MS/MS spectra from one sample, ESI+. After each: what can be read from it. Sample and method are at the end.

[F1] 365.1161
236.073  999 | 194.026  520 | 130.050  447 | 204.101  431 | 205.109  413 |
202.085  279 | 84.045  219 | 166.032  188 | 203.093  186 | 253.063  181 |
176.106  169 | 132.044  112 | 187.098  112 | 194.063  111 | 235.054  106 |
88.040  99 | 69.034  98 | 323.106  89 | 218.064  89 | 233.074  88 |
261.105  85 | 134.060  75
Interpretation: Ion formula probably C17H21N2O5S+. Confidence 0.53. RT 1300 s.
Assigned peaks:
69.034 C4H5O+
84.045 C4H6NO+
88.040 C3H6NO2+
130.050 C5H8NO3+
132.044 C8H6NO+
134.060 C8H8NO+
166.032 C8H8NOS+
176.106 C11H14NO+
194.026 C9H8NO2S+
194.063 C10H12NOS+
202.085 C12H12NO2+
204.101 C12H14NO2+
218.064 C12H12NOS+
233.074 C12H13N2OS+
235.054 C11H11N2O2S+
236.073 C12H14NO2S+
253.063 C11H13N2O3S+
261.105 C14H17N2OS+
323.106 C15H19N2O4S+ (loss of C2H2O)

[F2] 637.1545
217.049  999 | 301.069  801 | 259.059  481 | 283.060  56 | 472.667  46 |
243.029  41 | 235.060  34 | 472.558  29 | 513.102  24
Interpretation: Ion formula probably C32H29O14+. Confidence 0.67. RT 1309 s.
Assigned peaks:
217.049 C12H9O4+
243.029 C13H7O5+
259.059 C14H11O5+
283.060 C16H11O5+
301.069 C16H13O6+

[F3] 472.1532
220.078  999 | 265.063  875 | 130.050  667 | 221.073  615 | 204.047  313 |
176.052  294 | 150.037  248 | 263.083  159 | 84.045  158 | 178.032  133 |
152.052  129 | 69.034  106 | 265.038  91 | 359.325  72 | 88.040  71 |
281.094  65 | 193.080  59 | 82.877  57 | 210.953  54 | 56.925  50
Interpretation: Small ions: 130.050 C5H8NO3+, 88.040 C3H6NO2+, 84.045 C4H6NO+. Commonly read as 84.045 (glutamate or glutamine fragment), though other structures fit. No confident formula. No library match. RT 1316 s.

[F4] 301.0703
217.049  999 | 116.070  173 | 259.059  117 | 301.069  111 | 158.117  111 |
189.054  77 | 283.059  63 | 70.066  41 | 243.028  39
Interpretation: Ion formula probably C16H13O6+. Confidence 0.88. RT 1318 s.
Assigned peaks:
189.054 C11H9O3+
217.049 C12H9O4+ (loss of C4H4O2)
259.059 C14H11O5+ (loss of C2H2O)
283.059 C16H11O5+ (loss of H2O)
301.069 C16H13O6+ (precursor)

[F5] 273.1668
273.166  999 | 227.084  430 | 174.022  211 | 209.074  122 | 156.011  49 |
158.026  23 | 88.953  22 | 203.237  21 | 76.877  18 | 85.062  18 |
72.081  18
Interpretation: Ion formula probably C12H26NaO5+. Another ion of the same compound would help confirm this. RT 1327 s.

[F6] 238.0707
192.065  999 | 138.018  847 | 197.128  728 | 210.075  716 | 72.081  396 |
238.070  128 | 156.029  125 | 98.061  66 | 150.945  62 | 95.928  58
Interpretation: Ion formula probably C12H14NO2S+. What was isolated is the M+2 isotope of that ion. RT 1335 s.

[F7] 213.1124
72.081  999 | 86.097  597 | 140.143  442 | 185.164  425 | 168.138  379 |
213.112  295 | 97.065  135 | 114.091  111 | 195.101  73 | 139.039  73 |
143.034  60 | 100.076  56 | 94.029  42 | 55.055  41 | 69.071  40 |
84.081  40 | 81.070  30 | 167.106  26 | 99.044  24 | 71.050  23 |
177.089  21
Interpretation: Small ions: 72.081 C4H10N+. No confident formula. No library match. RT 1343 s.

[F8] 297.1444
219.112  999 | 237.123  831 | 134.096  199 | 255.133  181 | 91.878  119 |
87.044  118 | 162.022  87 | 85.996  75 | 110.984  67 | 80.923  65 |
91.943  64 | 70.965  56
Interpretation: Ion formula probably C14H21N2O5+. The call may need more than this one scan. Confidence 0.54. RT 1360 s.
Assigned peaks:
87.044 C4H7O2+
134.096 C9H12N+
219.112 C12H15N2O2+ (loss of C2H6O3)
237.123 C12H17N2O3+ (loss of C2H4O2)
255.133 C12H19N2O4+ (loss of C2H2O)

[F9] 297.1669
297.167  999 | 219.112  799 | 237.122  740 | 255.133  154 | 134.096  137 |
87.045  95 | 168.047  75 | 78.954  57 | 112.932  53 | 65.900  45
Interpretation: Small ions: 134.096 C9H12N+, 87.045 C4H7O2+. No confident formula. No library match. RT 1360 s.

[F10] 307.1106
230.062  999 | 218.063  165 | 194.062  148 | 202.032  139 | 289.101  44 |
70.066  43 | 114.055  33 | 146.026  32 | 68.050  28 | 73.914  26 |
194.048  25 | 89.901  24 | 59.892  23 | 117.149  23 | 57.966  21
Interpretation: Ion formula probably C15H19N2O3S+. Confidence 0.61. RT 1368 s.
Assigned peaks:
70.066 C4H8N+
194.062 C10H12NOS+
202.032 C11H8NOS+
218.063 C12H12NOS+ (loss of C3H7NO2)
230.062 C13H12NOS+ (loss of C2H7NO2)
289.101 C15H17N2O2S+ (loss of H2O)

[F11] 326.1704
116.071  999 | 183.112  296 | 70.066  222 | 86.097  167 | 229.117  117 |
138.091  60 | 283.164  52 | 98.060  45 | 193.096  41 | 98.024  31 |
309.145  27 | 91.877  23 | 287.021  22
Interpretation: C15H24N3O5+; most likely C15H23N3O5 as [M+H]+. No structure assigned. Confidence 0.81. RT 1379 s.
Assigned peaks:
70.066 C4H8N+
86.097 C5H12N+
98.060 C5H8NO+
116.071 C5H10NO2+
138.091 C8H12NO+
183.112 C9H15N2O2+
193.096 C10H13N2O2+
229.117 C10H17N2O4+ (loss of C5H7NO)
283.164 C14H23N2O4+ (loss of HNCO)

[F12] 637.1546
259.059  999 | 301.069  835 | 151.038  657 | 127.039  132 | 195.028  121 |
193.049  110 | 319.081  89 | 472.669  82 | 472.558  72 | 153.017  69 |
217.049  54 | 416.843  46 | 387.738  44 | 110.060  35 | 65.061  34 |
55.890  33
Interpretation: Ion formula probably C32H29O14+. Confidence 0.89. RT 1382 s.
Assigned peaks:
127.039 C6H7O3+
151.038 C8H7O3+
153.017 C7H5O4+
193.049 C10H9O4+
195.028 C9H7O5+
217.049 C12H9O4+
259.059 C14H11O5+
301.069 C16H13O6+
319.081 C16H15O7+

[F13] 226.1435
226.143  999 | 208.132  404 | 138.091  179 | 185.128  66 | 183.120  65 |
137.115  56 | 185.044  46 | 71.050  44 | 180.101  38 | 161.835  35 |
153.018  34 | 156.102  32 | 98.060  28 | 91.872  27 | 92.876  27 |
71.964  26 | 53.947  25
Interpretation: C12H20NO3+; most likely C12H19NO3 as [M+H]+. No structure assigned. A better scan would help confirm this. Confidence 0.91. RT 1384 s.
Assigned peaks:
71.050 C4H7O+
98.060 C5H8NO+
138.091 C8H12NO+ (loss of C4H8O2)
156.102 C8H14NO2+ (loss of C4H6O)
180.101 C10H14NO2+ (loss of C2H6O)
208.132 C12H18NO2+ (loss of H2O)
226.143 C12H20NO3+ (precursor)

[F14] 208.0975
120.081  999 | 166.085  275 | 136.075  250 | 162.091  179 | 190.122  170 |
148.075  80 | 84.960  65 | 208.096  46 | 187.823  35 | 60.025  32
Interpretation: [M+H]+ of C11H13NO3; probably N-acetylphenylalanine, CC(=O)NC(Cc1ccccc1)C(=O)O or a near isomer. Likely class: Carboxylic acids and derivatives. Confidence 0.74. RT 1393 s.
Assigned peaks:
120.081 C8H10N+ (loss of C3H4O3)
136.075 C8H10NO+ (loss of C3H4O2)
148.075 C9H10NO+ (loss of C2H4O2)
162.091 C10H12NO+ (loss of CH2O2)
166.085 C9H12NO2+ (loss of C2H2O)
208.096 C11H14NO3+ (precursor)
Possible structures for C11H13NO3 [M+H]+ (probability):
N-acetylphenylalanine, CC(=O)NC(Cc1ccccc1)C(=O)O (46%)
not listed (54%)

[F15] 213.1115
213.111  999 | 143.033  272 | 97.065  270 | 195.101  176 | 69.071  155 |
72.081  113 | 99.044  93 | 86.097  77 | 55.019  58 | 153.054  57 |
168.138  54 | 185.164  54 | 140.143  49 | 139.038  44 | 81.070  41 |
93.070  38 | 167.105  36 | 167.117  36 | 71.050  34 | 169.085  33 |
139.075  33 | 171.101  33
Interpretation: Neutral losses: H2O to 195.101, C2H2O to 171.101, CH2O2 to 167.105, C5H8O4 to 81.070. Small ions: 93.070 C7H9+, 81.070 C6H9+, 72.081 C4H10N+, 69.071 C5H9+, 55.019 C3H3O+. No confident formula. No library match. RT 1398 s.

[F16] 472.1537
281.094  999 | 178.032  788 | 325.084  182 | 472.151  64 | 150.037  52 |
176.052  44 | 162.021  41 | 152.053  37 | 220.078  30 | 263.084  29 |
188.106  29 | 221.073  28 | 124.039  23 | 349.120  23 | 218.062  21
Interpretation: Ion formula probably C23H26N3O6S+. Confidence 0.65. RT 1405 s.
Assigned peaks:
150.037 C8H8NS+
162.021 C5H8NO3S+
176.052 C10H10NS+
178.032 C9H8NOS+
472.151 C23H26N3O6S+ (precursor)

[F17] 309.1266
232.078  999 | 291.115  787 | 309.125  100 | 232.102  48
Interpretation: Ion formula probably C15H21N2O3S+. Confidence 0.85. RT 1408 s.
Assigned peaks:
232.078 C13H14NOS+ (loss of C2H7NO2)
232.102 C10H18NO3S+ (loss of C5H3N)
291.115 C15H19N2O2S+ (loss of H2O)
309.125 C15H21N2O3S+ (precursor)

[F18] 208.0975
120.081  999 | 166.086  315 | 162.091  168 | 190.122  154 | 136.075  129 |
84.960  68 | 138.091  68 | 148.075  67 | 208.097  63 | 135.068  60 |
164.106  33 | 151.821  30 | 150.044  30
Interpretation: [M+H]+ of C11H13NO3; probably N-acetylphenylalanine, CC(=O)NC(Cc1ccccc1)C(=O)O or a near isomer. Likely class: Carboxylic acids and derivatives. Confidence 0.74. RT 1430 s.
Assigned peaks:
120.081 C8H10N+ (loss of C3H4O3)
136.075 C8H10NO+ (loss of C3H4O2)
138.091 C8H12NO+ (loss of C3H2O2)
148.075 C9H10NO+ (loss of C2H4O2)
162.091 C10H12NO+ (loss of CH2O2)
166.086 C9H12NO2+ (loss of C2H2O)
208.097 C11H14NO3+ (precursor)
Possible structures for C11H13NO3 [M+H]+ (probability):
N-acetylphenylalanine, CC(=O)NC(Cc1ccccc1)C(=O)O (45%)
not listed (55%)

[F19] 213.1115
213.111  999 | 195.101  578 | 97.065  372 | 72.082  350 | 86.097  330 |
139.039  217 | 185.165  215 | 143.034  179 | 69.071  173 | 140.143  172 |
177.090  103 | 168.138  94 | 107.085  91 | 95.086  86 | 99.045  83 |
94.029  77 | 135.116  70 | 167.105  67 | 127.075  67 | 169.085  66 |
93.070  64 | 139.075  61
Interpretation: Neutral losses: H2O to 195.101, 2 H2O to 177.090, CH2O2 to 167.105. Small ions: 107.085 C8H11+, 95.086 C7H11+, 93.070 C7H9+, 72.082 C4H10N+, 69.071 C5H9+. No confident formula. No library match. RT 1432 s.

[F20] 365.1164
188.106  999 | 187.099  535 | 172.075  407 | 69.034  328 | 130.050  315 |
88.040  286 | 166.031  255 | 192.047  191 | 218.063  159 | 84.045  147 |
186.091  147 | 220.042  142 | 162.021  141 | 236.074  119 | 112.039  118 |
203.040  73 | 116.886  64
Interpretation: Ion formula probably C17H21N2O5S+. Confidence 0.53. RT 1439 s.
Assigned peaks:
69.034 C4H5O+
84.045 C4H6NO+
88.040 C3H6NO2+
112.039 C5H6NO2+
130.050 C5H8NO3+
162.021 C5H8NO3S+
166.031 C8H8NOS+
172.075 C11H10NO+
186.091 C12H12NO+
188.106 C12H14NO+
192.047 C10H10NOS+
218.063 C12H12NOS+
220.042 C11H10NO2S+
236.074 C12H14NO2S+

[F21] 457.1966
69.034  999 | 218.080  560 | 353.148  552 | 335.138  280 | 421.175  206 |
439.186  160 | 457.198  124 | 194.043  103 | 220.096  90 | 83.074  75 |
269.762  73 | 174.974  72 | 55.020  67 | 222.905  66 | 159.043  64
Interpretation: Ion formula probably C24H29N2O7+. Confidence 0.76. RT 1468 s.
Assigned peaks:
69.034 C4H5O+
159.043 C10H7O2+
194.043 C9H8NO4+
218.080 C12H12NO3+
220.096 C12H14NO3+
335.138 C20H19N2O3+
353.148 C20H21N2O4+
421.175 C24H25N2O5+ (loss of 2 H2O)
439.186 C24H27N2O6+ (loss of H2O)
457.198 C24H29N2O7+ (precursor)

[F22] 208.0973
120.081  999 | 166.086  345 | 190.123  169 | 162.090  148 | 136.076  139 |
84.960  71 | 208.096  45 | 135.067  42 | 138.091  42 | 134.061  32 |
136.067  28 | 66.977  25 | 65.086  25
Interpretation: [M+H]+ of C11H13NO3; probably N-acetylphenylalanine, CC(=O)NC(Cc1ccccc1)C(=O)O or a near isomer. Likely class: Carboxylic acids and derivatives. Confidence 0.74. RT 1489 s.
Assigned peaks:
120.081 C8H10N+ (loss of C3H4O3)
136.076 C8H10NO+ (loss of C3H4O2)
138.091 C8H12NO+ (loss of C3H2O2)
162.090 C10H12NO+ (loss of CH2O2)
166.086 C9H12NO2+ (loss of C2H2O)
208.096 C11H14NO3+ (precursor)
Possible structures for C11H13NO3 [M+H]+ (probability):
N-acetylphenylalanine, CC(=O)NC(Cc1ccccc1)C(=O)O (46%)
not listed (54%)

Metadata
Organism: Streptomyces coelicolor
MS platform: Diones UltiMate 3000
Preparation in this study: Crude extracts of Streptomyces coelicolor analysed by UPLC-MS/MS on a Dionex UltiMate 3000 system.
Data set: Streptomyces data August 2019
